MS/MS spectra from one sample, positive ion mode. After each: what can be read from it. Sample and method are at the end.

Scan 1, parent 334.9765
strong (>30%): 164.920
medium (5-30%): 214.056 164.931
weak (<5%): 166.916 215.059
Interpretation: Reads as inorganic or metal-containing ion. RT 14 s.

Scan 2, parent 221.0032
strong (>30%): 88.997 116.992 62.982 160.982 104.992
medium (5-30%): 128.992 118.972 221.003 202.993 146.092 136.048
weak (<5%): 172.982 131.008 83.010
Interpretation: Mass differences fit H2O to 202.993, C2H4O2 to 160.982. RT 16 s.

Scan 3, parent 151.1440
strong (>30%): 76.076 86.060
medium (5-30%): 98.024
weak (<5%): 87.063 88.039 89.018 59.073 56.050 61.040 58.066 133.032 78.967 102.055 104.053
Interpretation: Ion formula probably C6H19N2O2+. RT 19 s.
Fragment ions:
- 76.076 C3H10NO+ (C3H9NO lost)

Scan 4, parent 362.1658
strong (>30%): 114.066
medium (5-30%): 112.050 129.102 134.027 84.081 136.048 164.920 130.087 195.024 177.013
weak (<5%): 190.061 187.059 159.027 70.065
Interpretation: Fragments with one fitting formula: 130.087 C6H12NO2+, 129.102 C6H13N2O+, 114.066 C4H8N3O+, 112.050 C4H6N3O+, 84.081 C5H10N+. RT 20 s.

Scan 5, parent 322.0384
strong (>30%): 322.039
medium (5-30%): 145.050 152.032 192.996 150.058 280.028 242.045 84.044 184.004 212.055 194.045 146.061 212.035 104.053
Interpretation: Mass differences fit C2H2O to 280.028, C5H7NO3 to 192.996. Fragments with one fitting formula: 84.044 C4H6NO+. Formula candidates: C14H12NO6S+ 0.19. RT 25 s.

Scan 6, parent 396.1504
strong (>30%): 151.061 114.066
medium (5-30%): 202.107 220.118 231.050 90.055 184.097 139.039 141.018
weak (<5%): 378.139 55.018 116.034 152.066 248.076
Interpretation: Mass differences fit C6H8O6 to 220.118. Formula candidates: C16H22N5O7+ 0.51. Top candidate: [M+H]+ of C16H21N5O7. Assuming C16H22N5O7+: fragment formulas: 378.139 C16H20N5O6+, 231.050 C9H11O7+, 220.118 C9H18NO5+, 202.107 C9H16NO4+, 184.097 C9H14NO3+, 151.061 C6H7N4O+, 141.018 C6H5O4+, 139.039 C7H7O3+, 114.066 C4H8N3O+, 90.055 C3H8NO2+, 55.018 C3H3O+. RT 26 s.

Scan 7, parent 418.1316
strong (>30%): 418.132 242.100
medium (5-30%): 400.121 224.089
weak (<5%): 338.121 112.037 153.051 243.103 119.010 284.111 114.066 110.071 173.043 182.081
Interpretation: Likely formula C15H25NO11 ([M+Na]+, ion C15H25NNaO11+). RT 26 s.
Fragment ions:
- 418.132 C15H25NNaO11+ (precursor)
- 400.121 C15H23NNaO10+ (H2O lost)
- 338.121 C14H21NNaO7+ (CH4O4 lost)
- 284.111 C11H19NNaO6+
- 242.100 C9H17NNaO5+
- 224.089 C9H15NNaO4+
- 153.051 C6H10NaO3+
- 119.010 C5H4NaO2+
- 112.037 C3H7NNaO2+

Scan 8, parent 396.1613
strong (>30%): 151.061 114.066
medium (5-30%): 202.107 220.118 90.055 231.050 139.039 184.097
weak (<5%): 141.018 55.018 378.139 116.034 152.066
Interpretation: Fragments with one fitting formula: 151.061 C6H7N4O+, 139.039 C7H7O3+, 114.066 C4H8N3O+, 90.055 C3H8NO2+. RT 28 s.

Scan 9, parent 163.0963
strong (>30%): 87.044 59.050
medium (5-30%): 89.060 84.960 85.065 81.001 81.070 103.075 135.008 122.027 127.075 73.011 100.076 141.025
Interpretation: Ion formula probably C7H15O4+. May be an in-source fragment. RT 30 s.
Fragment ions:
- 127.075 C7H11O2+ (2 H2O lost)
- 103.075 C5H11O2+ (C2H4O2 lost)
- 89.060 C4H9O2+ (C3H6O2 lost)
- 87.044 C4H7O2+ (C3H8O2 lost)
- 85.065 C5H9O+ (C2H6O3 lost)
- 81.070 C6H9+ (CH6O4 lost)
- 59.050 C3H7O+

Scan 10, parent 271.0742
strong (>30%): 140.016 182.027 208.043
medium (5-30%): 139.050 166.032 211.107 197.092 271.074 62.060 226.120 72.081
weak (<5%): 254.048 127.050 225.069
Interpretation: [M+H]+ of C11H14N2O4S, probably 3-(Cystein-S-yl)paracetamol, CC(=O)Nc1ccc(O)c(SCC(N)C(=O)O)c1. RT 30 s.
Fragment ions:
- 271.074 C11H15N2O4S+ (precursor)
- 254.048 C11H12NO4S+ (NH3 lost)
- 225.069 C10H13N2O2S+ (CH2O2 lost)
- 211.107 C10H15N2O3+ (COS lost)
- 208.043 C10H10NO2S+ (CH5NO2 lost)
- 197.092 C9H13N2O3+ (C2H2OS lost)
- 182.027 C8H8NO2S+ (piece *Sc1cc(NC(C)=O)ccc1O)
- 166.032 C8H8NOS+
- 140.016 C6H6NOS+
- 139.050 C6H7N2O2+
- 127.050 C5H7N2O2+
- 72.081 C4H10N+
- 62.060 C2H8NO+
Possible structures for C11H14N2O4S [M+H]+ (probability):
- 3-(Cystein-S-yl)paracetamol, CC(=O)Nc1ccc(O)c(SCC(N)C(=O)O)c1: 0.74
- other: 0.26

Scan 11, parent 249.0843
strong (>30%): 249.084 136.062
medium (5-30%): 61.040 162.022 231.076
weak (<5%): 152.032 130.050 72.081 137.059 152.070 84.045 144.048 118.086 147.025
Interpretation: The ion is C10H14N2NaO4+. Another ion of the same compound would help confirm this. RT 30 s.

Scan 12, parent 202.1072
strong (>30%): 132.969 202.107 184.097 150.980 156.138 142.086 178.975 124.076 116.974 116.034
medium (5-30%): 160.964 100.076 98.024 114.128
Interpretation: Likely formula C9H15NO4 ([M+H]+, ion C9H16NO4+). RT 31 s.
Fragment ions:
- 202.107 C9H16NO4+ (precursor)
- 184.097 C9H14NO3+ (H2O lost)
- 142.086 C7H12NO2+ (C2H4O2 lost)
- 124.076 C7H10NO+ (C2H6O3 lost)
- 116.034 C4H6NO3+ (C5H10O lost)
- 114.128 C7H16N+ (C2O4 lost)
- 100.076 C5H10NO+
- 98.024 C4H4NO2+

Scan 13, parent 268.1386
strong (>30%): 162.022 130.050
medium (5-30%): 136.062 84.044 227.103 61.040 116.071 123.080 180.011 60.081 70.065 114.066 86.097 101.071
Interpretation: Fragments with one fitting formula: 136.062 C5H6N5+, 116.071 C5H10NO2+, 114.066 C4H8N3O+, 101.071 C4H9N2O+, 86.097 C5H12N+, 84.044 C4H6NO+, 70.065 C4H8N+, 60.081 C3H10N+. RT 33 s.

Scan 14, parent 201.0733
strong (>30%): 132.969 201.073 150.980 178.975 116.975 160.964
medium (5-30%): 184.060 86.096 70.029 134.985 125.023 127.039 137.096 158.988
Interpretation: Fragments with one fitting formula: 127.039 C6H7O3+, 125.023 C6H5O3+, 70.029 C3H4NO+. RT 37 s.

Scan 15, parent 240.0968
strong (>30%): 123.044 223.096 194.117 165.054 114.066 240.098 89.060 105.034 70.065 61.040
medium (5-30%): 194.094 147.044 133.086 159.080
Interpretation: Ion formula probably C10H14N3O4+. The call may need more than this one scan. RT 39 s.
Fragment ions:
- 240.098 C10H14N3O4+ (precursor)
- 223.096 C10H13N3O3+•
- 165.054 C9H9O3+ (CH5N3O lost)
- 159.080 C9H9N3+•
- 147.044 C9H7O2+ (CH7N3O2 lost)
- 123.044 C7H7O2+
- 114.066 C4H8N3O+
- 105.034 C7H5O+
- 89.060 C4H9O2+
- 70.065 C4H8N+

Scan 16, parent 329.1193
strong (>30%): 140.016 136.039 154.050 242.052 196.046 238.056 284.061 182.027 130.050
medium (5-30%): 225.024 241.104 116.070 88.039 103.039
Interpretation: Mass differences fit C2H7N to 284.061, C3H9NO2 to 238.056. Fragments with one fitting formula: 130.050 C5H8NO3+, 116.070 C5H10NO2+, 103.039 C4H7O3+, 88.039 C3H6NO2+. Formula candidates: C11H25N2O5S2+ 0.17. RT 42 s.

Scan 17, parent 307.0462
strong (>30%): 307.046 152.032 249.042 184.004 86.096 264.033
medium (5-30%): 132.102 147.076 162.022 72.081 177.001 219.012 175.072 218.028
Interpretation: Fragments with one fitting formula: 86.096 C5H12N+, 72.081 C4H10N+. RT 43 s.

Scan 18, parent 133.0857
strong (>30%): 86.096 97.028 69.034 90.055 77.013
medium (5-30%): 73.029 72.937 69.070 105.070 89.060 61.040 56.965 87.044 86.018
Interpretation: Mass differences fit C2H6O to 87.044, CH2O2 + H2O to 69.070. Fragments with one fitting formula: 90.055 C3H8NO2+, 89.060 C4H9O2+, 87.044 C4H7O2+, 73.029 C3H5O2+, 69.070 C5H9+. RT 44 s.

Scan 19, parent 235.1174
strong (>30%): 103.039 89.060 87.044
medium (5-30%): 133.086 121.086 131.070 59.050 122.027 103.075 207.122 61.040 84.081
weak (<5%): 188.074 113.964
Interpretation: Likely formula C10H18O6 ([M+H]+, ion C10H19O6+). RT 44 s.
Fragment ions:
- 207.122 C9H19O5+ (CO lost)
- 133.086 C6H13O3+
- 131.070 C6H11O3+
- 121.086 C5H13O3+
- 103.075 C5H11O2+
- 103.039 C4H7O3+
- 89.060 C4H9O2+
- 87.044 C4H7O2+
- 59.050 C3H7O+
Possible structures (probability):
- O=C1COCCOCCOCCOCCO1 as [M+H]+ (in silico): 0.12
- O=C(CO)OCCOCCOCCOCCO as [M+H-H2O]+: 0.05
- other: 0.83

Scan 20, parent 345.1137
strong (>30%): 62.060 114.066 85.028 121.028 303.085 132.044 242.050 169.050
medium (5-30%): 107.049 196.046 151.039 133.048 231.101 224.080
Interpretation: Fragments with one fitting formula: 114.066 C4H8N3O+, 107.049 C7H7O+, 85.028 C4H5O2+, 62.060 C2H8NO+. RT 47 s.

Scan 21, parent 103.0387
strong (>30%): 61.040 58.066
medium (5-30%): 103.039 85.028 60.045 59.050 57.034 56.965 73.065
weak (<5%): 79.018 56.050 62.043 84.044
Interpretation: Ion formula probably C4H7O3+. May be an in-source fragment. Much of the strong signal is not assigned to this ion. RT 47 s.

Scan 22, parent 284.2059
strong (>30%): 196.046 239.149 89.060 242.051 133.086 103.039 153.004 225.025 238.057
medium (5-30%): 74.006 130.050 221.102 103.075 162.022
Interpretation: The ion is C12H30NO6+. A better scan would help confirm this. Much of the strong signal is not assigned to this ion. RT 48 s.

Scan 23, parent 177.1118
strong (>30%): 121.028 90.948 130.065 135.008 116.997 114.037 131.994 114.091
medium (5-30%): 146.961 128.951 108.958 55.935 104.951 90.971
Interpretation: Ion formula probably C8H17O4+. Much of the strong signal is not assigned to this ion. RT 49 s.

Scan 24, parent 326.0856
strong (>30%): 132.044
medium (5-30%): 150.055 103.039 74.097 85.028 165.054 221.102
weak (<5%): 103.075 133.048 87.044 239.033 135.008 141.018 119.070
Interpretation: Ion formula probably C14H16NO8+. RT 53 s.
Fragment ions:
- 165.054 C9H9O3+
- 150.055 C8H8NO2+
- 132.044 C8H6NO+
- 103.075 C5H11O2+
- 103.039 C4H7O3+
- 85.028 C4H5O2+

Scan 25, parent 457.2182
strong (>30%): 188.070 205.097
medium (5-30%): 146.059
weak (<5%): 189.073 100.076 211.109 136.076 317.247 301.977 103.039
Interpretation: No annotation. RT 53 s.

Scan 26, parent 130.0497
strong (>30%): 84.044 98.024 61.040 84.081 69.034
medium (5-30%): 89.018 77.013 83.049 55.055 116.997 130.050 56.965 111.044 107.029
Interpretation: The ion is C5H8NO3+. May be an in-source fragment. RT 54 s.

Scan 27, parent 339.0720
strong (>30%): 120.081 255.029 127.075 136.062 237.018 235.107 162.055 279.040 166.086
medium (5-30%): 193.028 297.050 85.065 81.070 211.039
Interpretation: Fragments with one fitting formula: 127.075 C7H11O2+, 120.081 C8H10N+, 85.065 C5H9O+, 81.070 C6H9+. RT 58 s.

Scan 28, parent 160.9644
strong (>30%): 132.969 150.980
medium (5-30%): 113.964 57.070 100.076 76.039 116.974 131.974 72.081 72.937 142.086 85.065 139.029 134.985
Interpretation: Mass differences fit CO to 132.969, CO2 to 116.974. RT 59 s.

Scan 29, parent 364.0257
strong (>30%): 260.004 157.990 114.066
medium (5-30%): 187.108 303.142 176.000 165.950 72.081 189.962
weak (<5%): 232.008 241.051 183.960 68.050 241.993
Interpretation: Fragments with one fitting formula: 114.066 C4H8N3O+, 72.081 C4H10N+. Formula candidates: C11H14N3O7S2+ 0.29. RT 62 s.

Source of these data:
Sample origin: Homo sapiens
MS platform: Q Exactive
Study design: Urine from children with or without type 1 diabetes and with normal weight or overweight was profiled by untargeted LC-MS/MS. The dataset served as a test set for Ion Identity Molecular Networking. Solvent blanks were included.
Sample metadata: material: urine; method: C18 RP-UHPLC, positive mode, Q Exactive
Dataset: IIN - Seed Urine Data
